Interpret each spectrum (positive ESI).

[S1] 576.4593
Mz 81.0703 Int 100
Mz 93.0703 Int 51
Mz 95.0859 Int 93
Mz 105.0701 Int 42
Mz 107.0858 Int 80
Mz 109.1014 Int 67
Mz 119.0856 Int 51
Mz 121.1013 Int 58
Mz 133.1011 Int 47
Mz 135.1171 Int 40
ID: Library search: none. No formula scored well. Low-mass fragments fit 119.0856 C9H11+, 109.1014 C8H13+, 107.0858 C8H11+, 105.0701 C8H9+, 95.0859 C7H11+, 93.0703 C7H9+, 81.0703 C6H9+. Retention 462 s.

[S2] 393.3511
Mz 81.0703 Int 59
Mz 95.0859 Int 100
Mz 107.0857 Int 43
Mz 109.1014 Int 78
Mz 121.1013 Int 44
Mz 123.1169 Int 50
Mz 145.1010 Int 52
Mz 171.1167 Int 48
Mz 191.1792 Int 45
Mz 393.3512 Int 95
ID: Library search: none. No formula scored well. Low-mass fragments fit 171.1167 C13H15+, 145.1010 C11H13+, 123.1169 C9H15+, 109.1014 C8H13+, 107.0857 C8H11+, 95.0859 C7H11+, 81.0703 C6H9+. Retention 470 s.

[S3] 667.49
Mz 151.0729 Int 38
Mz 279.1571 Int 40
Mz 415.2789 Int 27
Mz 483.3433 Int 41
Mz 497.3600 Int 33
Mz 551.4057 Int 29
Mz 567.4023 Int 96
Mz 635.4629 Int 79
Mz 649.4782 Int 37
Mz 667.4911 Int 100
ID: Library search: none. No formula scored well. Retention 458 s.

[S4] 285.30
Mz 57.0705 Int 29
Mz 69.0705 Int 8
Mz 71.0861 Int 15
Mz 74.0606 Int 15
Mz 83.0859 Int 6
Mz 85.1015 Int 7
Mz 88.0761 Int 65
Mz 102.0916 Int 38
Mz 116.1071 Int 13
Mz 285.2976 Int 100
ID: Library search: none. No formula scored well. Low-mass fragments fit 85.1015 C6H13+, 83.0859 C6H11+, 74.0606 C3H8NO+, 71.0861 C5H11+, 69.0705 C5H9+. Retention 470 s.

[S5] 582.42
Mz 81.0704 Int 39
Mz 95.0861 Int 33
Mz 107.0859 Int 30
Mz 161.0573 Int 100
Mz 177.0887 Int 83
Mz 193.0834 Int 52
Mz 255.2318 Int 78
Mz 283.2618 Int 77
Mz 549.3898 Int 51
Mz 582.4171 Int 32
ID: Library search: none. No formula scored well. Low-mass fragments fit 107.0859 C8H11+, 95.0861 C7H11+, 81.0704 C6H9+. Retention 462 s.

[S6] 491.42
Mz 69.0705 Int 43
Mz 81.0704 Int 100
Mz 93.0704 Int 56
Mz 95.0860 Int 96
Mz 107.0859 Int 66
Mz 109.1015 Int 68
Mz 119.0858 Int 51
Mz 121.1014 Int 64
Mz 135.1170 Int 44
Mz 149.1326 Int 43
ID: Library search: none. No formula scored well. Low-mass fragments fit 149.1326 C11H17+, 119.0858 C9H11+, 109.1015 C8H13+, 107.0859 C8H11+, 95.0860 C7H11+, 93.0704 C7H9+, 81.0704 C6H9+. Retention 459 s.

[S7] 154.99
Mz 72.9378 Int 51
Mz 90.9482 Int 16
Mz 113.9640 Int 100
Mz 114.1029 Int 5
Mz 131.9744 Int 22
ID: Likely inorganic or metal-containing ion. (p = 0.80). Retention 458 s.

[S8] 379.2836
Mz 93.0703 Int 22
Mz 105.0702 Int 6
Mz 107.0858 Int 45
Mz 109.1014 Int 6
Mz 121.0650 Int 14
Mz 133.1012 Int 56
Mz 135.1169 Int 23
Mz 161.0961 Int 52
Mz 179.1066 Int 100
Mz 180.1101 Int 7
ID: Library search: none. No formula scored well. Low-mass fragments fit 121.0650 C8H9O+, 109.1014 C8H13+, 107.0858 C8H11+, 105.0702 C8H9+, 93.0703 C7H9+. Retention 463 s.

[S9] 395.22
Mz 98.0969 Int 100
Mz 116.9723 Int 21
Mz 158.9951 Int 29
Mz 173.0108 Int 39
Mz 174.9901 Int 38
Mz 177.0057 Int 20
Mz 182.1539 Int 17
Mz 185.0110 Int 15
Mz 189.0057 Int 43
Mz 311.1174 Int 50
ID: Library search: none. No formula scored well. Low-mass fragments fit 98.0969 C6H12N+. Retention 464 s.

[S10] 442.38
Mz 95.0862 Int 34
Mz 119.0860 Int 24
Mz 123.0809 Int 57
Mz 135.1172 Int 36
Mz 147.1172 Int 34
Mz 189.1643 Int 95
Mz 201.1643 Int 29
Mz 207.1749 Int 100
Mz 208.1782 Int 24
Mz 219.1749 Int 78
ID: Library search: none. No formula scored well. Low-mass fragments fit 123.0809 C8H11O+, 119.0860 C9H11+, 95.0862 C7H11+. Retention 472 s.

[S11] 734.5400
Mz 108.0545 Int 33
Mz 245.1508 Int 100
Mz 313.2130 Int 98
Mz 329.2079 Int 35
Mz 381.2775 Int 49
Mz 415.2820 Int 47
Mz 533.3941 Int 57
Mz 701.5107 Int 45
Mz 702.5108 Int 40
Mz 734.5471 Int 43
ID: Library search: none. No formula scored well. Retention 471 s.

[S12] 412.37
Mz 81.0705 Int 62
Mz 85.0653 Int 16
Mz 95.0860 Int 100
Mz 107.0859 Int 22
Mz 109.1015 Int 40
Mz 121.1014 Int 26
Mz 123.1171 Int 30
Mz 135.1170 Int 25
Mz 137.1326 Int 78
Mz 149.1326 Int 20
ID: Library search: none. No formula scored well. Low-mass fragments fit 149.1326 C11H17+, 137.1326 C10H17+, 123.1171 C9H15+, 109.1015 C8H13+, 107.0859 C8H11+, 95.0860 C7H11+, 85.0653 C5H9O+, 81.0705 C6H9+. Retention 469 s.

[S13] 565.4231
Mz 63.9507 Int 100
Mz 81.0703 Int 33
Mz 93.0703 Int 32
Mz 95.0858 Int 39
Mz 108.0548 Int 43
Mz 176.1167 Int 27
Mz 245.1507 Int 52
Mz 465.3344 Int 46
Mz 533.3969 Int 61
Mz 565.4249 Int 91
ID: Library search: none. No formula scored well. Low-mass fragments fit 95.0858 C7H11+, 93.0703 C7H9+, 81.0703 C6H9+. Retention 460 s.

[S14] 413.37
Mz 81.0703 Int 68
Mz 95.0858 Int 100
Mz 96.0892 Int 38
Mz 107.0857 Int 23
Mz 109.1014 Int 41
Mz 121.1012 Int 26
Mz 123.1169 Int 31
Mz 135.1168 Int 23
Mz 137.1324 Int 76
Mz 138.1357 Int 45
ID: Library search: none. No formula scored well. Low-mass fragments fit 137.1324 C10H17+, 123.1169 C9H15+, 109.1014 C8H13+, 107.0857 C8H11+, 95.0858 C7H11+, 81.0703 C6H9+. Retention 470 s.

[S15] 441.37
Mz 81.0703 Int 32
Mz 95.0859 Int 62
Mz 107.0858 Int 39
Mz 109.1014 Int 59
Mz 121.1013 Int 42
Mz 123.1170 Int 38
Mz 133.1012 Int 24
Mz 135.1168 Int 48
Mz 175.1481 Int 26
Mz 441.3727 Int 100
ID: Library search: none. No formula scored well. Low-mass fragments fit 123.1170 C9H15+, 109.1014 C8H13+, 107.0858 C8H11+, 95.0859 C7H11+, 81.0703 C6H9+. Retention 468 s.

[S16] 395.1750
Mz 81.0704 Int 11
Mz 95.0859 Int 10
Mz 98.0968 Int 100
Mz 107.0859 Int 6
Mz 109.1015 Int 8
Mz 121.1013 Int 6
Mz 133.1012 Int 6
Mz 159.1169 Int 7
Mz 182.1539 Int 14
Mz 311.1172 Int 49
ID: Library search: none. No formula scored well. Low-mass fragments fit 159.1169 C12H15+, 109.1015 C8H13+, 107.0859 C8H11+, 98.0968 C6H12N+, 95.0859 C7H11+, 81.0704 C6H9+. Retention 462 s.

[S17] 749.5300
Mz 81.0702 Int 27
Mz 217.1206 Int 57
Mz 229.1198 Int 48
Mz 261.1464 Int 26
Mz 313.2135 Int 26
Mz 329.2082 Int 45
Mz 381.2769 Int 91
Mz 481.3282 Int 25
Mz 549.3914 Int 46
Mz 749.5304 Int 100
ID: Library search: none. No formula scored well. Low-mass fragments fit 81.0702 C6H9+. Retention 466 s.

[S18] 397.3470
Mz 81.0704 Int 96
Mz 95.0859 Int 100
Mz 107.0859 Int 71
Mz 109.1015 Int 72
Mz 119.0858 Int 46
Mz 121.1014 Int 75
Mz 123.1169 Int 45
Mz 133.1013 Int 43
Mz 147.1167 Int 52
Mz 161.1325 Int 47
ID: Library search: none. No formula scored well. Low-mass fragments fit 161.1325 C12H17+, 123.1169 C9H15+, 119.0858 C9H11+, 109.1015 C8H13+, 107.0859 C8H11+, 95.0859 C7H11+, 81.0704 C6H9+. Retention 467 s.

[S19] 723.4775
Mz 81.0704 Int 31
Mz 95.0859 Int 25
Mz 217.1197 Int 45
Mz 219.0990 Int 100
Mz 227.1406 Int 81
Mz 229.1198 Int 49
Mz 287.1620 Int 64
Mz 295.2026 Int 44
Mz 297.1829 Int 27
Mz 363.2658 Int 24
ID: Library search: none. No formula scored well. Low-mass fragments fit 95.0859 C7H11+, 81.0704 C6H9+. Retention 468 s.

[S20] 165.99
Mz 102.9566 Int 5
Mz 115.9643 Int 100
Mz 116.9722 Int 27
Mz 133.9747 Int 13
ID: Likely inorganic or metal-containing ion. (p = 0.80). Retention 463 s.

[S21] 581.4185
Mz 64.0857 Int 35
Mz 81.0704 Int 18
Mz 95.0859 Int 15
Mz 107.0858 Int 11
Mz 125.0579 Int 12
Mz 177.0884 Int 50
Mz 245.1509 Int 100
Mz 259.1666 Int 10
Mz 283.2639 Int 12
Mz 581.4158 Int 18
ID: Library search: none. No formula scored well. Low-mass fragments fit 107.0858 C8H11+, 95.0859 C7H11+, 81.0704 C6H9+. Retention 468 s.

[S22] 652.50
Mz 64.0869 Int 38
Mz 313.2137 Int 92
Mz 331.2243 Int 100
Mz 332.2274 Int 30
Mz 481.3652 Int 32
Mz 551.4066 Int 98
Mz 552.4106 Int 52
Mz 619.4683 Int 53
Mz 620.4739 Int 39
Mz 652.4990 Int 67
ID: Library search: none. No formula scored well. Retention 465 s.

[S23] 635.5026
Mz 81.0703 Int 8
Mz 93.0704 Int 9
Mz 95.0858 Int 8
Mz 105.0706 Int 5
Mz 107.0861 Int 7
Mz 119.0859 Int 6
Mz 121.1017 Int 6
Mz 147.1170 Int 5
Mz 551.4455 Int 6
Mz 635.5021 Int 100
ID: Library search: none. No formula scored well. Low-mass fragments fit 119.0859 C9H11+, 107.0861 C8H11+, 105.0706 C8H9+, 95.0858 C7H11+, 93.0704 C7H9+, 81.0703 C6H9+. Retention 463 s.

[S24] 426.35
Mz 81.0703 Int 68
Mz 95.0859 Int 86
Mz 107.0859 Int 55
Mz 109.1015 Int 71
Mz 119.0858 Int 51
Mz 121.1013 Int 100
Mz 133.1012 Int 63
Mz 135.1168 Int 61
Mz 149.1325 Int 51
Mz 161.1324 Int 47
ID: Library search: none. No formula scored well. Low-mass fragments fit 161.1324 C12H17+, 149.1325 C11H17+, 119.0858 C9H11+, 109.1015 C8H13+, 107.0859 C8H11+, 95.0859 C7H11+, 81.0703 C6H9+. Retention 467 s.

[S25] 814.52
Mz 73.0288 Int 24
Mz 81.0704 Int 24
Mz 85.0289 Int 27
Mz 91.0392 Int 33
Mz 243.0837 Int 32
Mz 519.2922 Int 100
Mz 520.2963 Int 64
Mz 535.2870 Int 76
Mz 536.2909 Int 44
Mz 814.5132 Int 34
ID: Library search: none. No formula scored well. Low-mass fragments fit 91.0392 C3H7O3+, 85.0289 C4H5O2+, 81.0704 C6H9+, 73.0288 C3H5O2+. Retention 472 s.

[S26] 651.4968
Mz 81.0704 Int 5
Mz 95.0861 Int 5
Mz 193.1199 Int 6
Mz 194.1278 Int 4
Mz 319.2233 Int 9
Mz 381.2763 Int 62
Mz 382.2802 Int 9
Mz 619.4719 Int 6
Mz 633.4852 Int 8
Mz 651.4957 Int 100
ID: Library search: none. No formula scored well. Low-mass fragments fit 95.0861 C7H11+, 81.0704 C6H9+. Retention 461 s.

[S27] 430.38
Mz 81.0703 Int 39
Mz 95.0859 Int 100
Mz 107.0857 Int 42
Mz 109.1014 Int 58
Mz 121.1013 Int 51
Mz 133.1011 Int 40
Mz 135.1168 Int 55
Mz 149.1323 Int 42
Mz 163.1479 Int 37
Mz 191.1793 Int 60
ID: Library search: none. No formula scored well. Low-mass fragments fit 163.1479 C12H19+, 149.1323 C11H17+, 109.1014 C8H13+, 107.0857 C8H11+, 95.0859 C7H11+, 81.0703 C6H9+. Retention 470 s.

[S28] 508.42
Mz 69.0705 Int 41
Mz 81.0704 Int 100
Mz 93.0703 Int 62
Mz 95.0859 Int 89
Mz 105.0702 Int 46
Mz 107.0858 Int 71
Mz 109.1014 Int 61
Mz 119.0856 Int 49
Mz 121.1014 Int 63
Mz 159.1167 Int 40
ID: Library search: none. No formula scored well. Low-mass fragments fit 159.1167 C12H15+, 119.0856 C9H11+, 109.1014 C8H13+, 107.0858 C8H11+, 105.0702 C8H9+, 95.0859 C7H11+, 93.0703 C7H9+, 81.0704 C6H9+, 69.0705 C5H9+. Retention 460 s.

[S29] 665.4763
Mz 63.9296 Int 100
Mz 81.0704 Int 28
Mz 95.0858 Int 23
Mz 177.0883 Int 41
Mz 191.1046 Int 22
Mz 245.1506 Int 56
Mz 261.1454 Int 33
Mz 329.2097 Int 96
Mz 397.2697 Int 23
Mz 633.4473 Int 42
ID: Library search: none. No formula scored well. Low-mass fragments fit 95.0858 C7H11+, 81.0704 C6H9+. Retention 462 s.

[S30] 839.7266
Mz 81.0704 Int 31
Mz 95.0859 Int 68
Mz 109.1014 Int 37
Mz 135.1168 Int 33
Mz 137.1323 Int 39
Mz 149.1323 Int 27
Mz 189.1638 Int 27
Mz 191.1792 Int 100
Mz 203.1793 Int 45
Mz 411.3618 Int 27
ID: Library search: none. No formula scored well. Low-mass fragments fit 149.1323 C11H17+, 137.1323 C10H17+, 109.1014 C8H13+, 95.0859 C7H11+, 81.0704 C6H9+. Retention 471 s.

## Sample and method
Organism or sample type: Euphorbiaceae
MS platform: Q-Exactive Plus
Study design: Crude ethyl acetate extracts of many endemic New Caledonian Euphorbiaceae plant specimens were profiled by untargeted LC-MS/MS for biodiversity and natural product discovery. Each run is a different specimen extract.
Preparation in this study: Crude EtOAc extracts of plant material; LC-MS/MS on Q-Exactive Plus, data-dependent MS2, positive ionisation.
Setting: New Caledonia
Method: Q-Exactive Plus, ddMS2, positive mode
Material: plant crude extract
Extract: ethyl acetate
Project: New Caledonian Euphorbiaceae part2
